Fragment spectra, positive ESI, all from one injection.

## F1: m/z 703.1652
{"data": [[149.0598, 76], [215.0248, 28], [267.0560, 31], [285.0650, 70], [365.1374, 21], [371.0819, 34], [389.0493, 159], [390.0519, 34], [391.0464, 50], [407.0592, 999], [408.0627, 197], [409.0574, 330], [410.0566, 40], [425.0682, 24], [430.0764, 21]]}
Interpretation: Candidate ion formulas, none certain: C28H35N2O17S+ (100% of fragment height). Observed at 364 s.

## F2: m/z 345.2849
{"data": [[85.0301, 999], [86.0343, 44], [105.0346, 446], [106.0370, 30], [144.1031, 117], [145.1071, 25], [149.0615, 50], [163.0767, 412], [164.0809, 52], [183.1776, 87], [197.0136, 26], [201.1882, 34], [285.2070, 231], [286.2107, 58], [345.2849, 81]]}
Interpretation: Ion formula probably C19H38NO4+. The selected precursor is its M+1 isotope peak. Observed at 342 s.

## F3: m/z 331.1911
{"data": [[105.0350, 380, "C7H5O+"], [106.0383, 55], [149.0609, 999, "C9H9O2+ loss of C9H19NaO2"], [150.0646, 111], [179.0033, 23], [215.0235, 62], [331.1915, 21, "C18H28NaO4+ (precursor)"]]}
Interpretation: [M+Na]+ of C18H28O4; best candidate, uncertain: 2-(2-heptoxyethoxy)ethyl benzoate, CCCCCCCOCCOCCOC(=O)c1ccccc1. Observed at 386 s.
Chance of each structure for C18H28O4 [M+Na]+: 2-(2-heptoxyethoxy)ethyl benzoate, CCCCCCCOCCOCCOC(=O)c1ccccc1: 0.58; none of these: 0.42

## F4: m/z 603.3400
{"data": [[97.1033, 71, "C7H13+"], [125.0972, 263, "C8H13O+"], [149.0594, 66, "C9H9O2+"], [153.0938, 96], [171.1017, 225, "C9H15O3+"], [172.1078, 56], [189.1132, 390, "C9H17O4+"], [227.1287, 999, "C12H19O4+"], [228.1301, 95], [245.1397, 74, "C12H21O5+"], [337.1013, 60], [365.1410, 84], [397.2241, 520, "C21H33O7+"], [398.2269, 176], [415.2327, 518, "C21H35O8+ loss of C9H16O4"], [416.2390, 94], [567.3140, 151, "C30H47O10+ loss of 2 H2O"], [585.3328, 153, "C30H49O11+ loss of H2O"]]}
Interpretation: Ion formula probably C30H51O12+. Observed at 350 s.

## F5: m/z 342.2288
{"data": [[83.0838, 41], [85.0308, 42], [86.0978, 111], [105.0349, 965, "C7H5O+"], [105.0727, 37], [106.0386, 52], [132.1025, 51], [163.0770, 999, "C10H11O2+ loss of C8H21NO3"], [164.0808, 79], [215.0206, 50]]}
Interpretation: Likely formula C18H28O5 ([M+NH4]+, ion C18H32NO5+). This scan alone may not settle the call. Observed at 348 s.
Chance of each structure for C18H28O5 [M+NH4]+: 2-[2-(2-ethoxypropoxy)propoxy]propyl benzoate, CCOC(C)COC(C)COC(C)COC(=O)c1ccccc1: 0.17; CC(C)OCC(C)OCCOCC(C)OC(=O)c1ccccc1: 0.04; none of these: 0.79

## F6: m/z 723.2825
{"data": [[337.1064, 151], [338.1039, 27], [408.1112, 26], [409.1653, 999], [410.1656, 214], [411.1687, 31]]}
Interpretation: Candidate ion formulas, none certain: C42H43O11+ (100% of fragment height). Observed at 322 s.

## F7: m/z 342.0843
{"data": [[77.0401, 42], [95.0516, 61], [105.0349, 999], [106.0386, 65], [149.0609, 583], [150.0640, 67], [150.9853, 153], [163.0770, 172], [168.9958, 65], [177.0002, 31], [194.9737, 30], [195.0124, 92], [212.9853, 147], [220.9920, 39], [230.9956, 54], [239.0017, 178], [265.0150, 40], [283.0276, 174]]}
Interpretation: Candidate ion formulas, none certain: C13H17N3O6P+ (95% of fragment height). Observed at 361 s.

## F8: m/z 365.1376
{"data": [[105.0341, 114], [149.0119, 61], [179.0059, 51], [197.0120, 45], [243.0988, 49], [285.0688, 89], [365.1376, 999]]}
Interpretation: Ion formula probably C20H22NaO5+. This scan alone may not settle the call. Observed at 315 s.

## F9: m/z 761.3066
{"data": [[299.1402, 999, "C17H19N2O3+"], [300.1439, 173], [301.1486, 27], [475.1743, 457], [476.1774, 125], [477.1782, 21]]}
Interpretation: Tentatively Bilirubin glucuronide, C=CC1=C(C)C(=Cc2[nH]c(Cc3[nH]c(C=C4NC(=O)C(C)=C4C=C)c(C)c3CCC(=O)O)c(CCC(=O)OC3OC(C(=O)O)C(O)C(O)C3O)c2C)NC1=O or a related isomer (C39H44N4O12, [M+H]+). Class: Tetrapyrroles and derivatives. Observed at 328 s.
Chance of each structure for C39H44N4O12 [M+H]+: Bilirubin glucuronide, C=CC1=C(C)C(=Cc2[nH]c(Cc3[nH]c(C=C4NC(=O)C(C)=C4C=C)c(C)c3CCC(=O)O)c(CCC(=O)OC3OC(C(=O)O)C(O)C(O)C3O)c2C)NC1=O: 0.23; mono(glucosyluronic acid)bilirubin, C=CC1=C(C)C(=Cc2[nH]c(Cc3[nH]c(C=C4NC(=O)C(C)=C4C=C)c(C)c3CCC(=O)OC3OC(C(=O)O)C(O)C(O)C3O)c(CCC(=O)O)c2C)NC1=O: 0.21; C=CC1=C(C)C(=Cc2[nH]c(Cc3[nH]c(C=C4NC(=O)C(C)=C4C=C)c(C)c3CCC(=O)O)c(CCC(=O)OC3C(O)C(O)OC(C(=O)O)C3O)c2C)NC1=O: 0.03; C=CC1=C(C)C(=Cc2[nH]c(Cc3[nH]c(C=C4NC(=O)C(C)=C4C=C)c(C)c3CCC(=O)O)c(CCC(=O)OC3C(O)OC(C(=O)O)C(O)C3O)c2C)NC1=O: 0.03; none of these: 0.50

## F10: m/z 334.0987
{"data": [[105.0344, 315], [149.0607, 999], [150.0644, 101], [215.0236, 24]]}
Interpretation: No confident match or formula. Observed at 310 s.

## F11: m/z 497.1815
{"data": [[197.0120, 63], [233.0820, 222], [267.0524, 43, "C12H11O7+"], [337.1020, 41], [381.0965, 307, "C19H18NaO7+ loss of C6H12O2"], [382.0960, 76], [497.1809, 999, "C25H30NaO9+ (precursor)"]]}
Interpretation: Likely formula C25H30O9 ([M+Na]+, ion C25H30NaO9+). Class: Benzene and substituted derivatives. This scan alone may not settle the call. Observed at 341 s.

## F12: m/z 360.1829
{"data": [[105.0351, 434, "C7H5O+"], [106.0357, 45], [149.0610, 999, "C9H9O2+"], [150.0644, 149], [163.0764, 240, "C10H11O2+ loss of C10H15NO3"]]}
Interpretation: Ion formula probably C20H26NO5+. Observed at 363 s.

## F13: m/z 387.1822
{"data": [[91.0559, 36], [93.0710, 71, "C7H9+"], [105.0350, 82, "C7H5O+"], [105.0708, 999, "C8H9+"], [106.0740, 60], [111.0448, 25], [119.0529, 38], [121.0653, 234, "C8H9O+"], [125.0590, 25], [156.0118, 40], [179.0025, 53], [197.0162, 27], [215.0216, 28], [229.1083, 227, "C11H17O5+ loss of C11H10O"], [230.1159, 80], [231.1244, 118, "C11H19O5+ loss of C11H8O"], [232.1270, 38], [285.0655, 42]]}
Interpretation: Likely formula C22H26O6 ([M+H]+, ion C22H27O6+). Observed at 320 s.
Chance of each structure for C22H26O6 [M+H]+: Cc1ccc(C2OC3COC(c4ccc(C)cc4)OC3C(C(O)CO)O2)cc1: 0.51; Cc1ccc(C2OCC(C3OC(c4ccc(C)cc4)OC3C(O)CO)O2)cc1: 0.05; Cc1ccc(C2OCC(C(O)C(O)C3COC(c4ccc(C)cc4)O3)O2)cc1: 0.04; none of these: 0.40

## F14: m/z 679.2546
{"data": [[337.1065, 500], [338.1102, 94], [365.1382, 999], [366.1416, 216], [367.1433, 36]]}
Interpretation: Candidate ion formulas, none certain: C40H39O10+ (96% of fragment height). Observed at 364 s.

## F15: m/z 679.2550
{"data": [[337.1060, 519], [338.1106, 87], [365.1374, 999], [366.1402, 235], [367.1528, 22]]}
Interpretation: Candidate ion formulas, none certain: C40H39O10+ (97% of fragment height). Observed at 332 s.

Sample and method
Sample origin: Homo sapiens
Instrument: maXis
Preparation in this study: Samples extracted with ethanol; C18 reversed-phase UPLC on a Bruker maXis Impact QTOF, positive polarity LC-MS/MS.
Sample: method: C18 RP-UPLC maXis Impact positive mode; clinical group: healthy late preterm infant; material: feces
Keywords: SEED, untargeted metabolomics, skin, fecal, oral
